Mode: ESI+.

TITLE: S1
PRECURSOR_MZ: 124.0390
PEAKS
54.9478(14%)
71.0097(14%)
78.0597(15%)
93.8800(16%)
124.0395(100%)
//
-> Tentative composition C6H6NO2+. The spectrum may be mixed. It comes off at 16 s. Energy setting: 50.

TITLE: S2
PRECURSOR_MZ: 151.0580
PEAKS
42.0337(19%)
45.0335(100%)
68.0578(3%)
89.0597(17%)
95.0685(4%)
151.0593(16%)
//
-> Ion formula C8H8NO2+; adduct and structure open. The selected precursor is its M+1 isotope peak. (p = 0.94) The spectrum may be mixed. It comes off at 64 s. Energy setting: 50.

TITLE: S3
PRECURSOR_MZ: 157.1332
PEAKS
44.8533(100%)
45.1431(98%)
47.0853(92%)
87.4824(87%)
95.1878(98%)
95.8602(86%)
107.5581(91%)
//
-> Ion formula C8H17N2O+; adduct and structure open. Another ion of the same compound would help confirm this. Much of the strong signal is not assigned to this ion. It comes off at 76 s. Energy setting: 50.

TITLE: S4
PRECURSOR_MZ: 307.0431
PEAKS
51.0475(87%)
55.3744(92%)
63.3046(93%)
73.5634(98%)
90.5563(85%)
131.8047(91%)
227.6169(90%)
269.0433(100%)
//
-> Tentative composition C10H12KN4O5+. Another ion of the same compound would help confirm this. Much of the strong signal is not assigned to this ion. It comes off at 309 s. Energy setting: 50.

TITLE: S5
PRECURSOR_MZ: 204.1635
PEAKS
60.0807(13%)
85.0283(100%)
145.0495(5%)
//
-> Not annotated. The spectrum may be mixed. It comes off at 316 s. Energy setting: 50.

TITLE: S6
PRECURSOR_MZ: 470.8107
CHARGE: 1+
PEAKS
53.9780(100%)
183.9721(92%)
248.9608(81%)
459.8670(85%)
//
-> Likely inorganic or metal-containing ion. (p = 0.65). It comes off at 476 s. Energy setting: 50.

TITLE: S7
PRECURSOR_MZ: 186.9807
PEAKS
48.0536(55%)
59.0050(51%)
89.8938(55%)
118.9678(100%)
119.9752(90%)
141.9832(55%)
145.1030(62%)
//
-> Likely inorganic or metal-containing ion. (p = 0.65) The spectrum may be mixed. It comes off at 523 s. Energy setting: 50.

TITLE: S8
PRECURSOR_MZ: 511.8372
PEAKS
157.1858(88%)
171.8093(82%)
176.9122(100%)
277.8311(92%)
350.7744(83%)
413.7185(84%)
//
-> Likely inorganic or metal-containing ion. (p = 0.65). It comes off at 532 s. Energy setting: 50.

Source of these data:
Instrument: Thermo Orbitrap Exploris 240
This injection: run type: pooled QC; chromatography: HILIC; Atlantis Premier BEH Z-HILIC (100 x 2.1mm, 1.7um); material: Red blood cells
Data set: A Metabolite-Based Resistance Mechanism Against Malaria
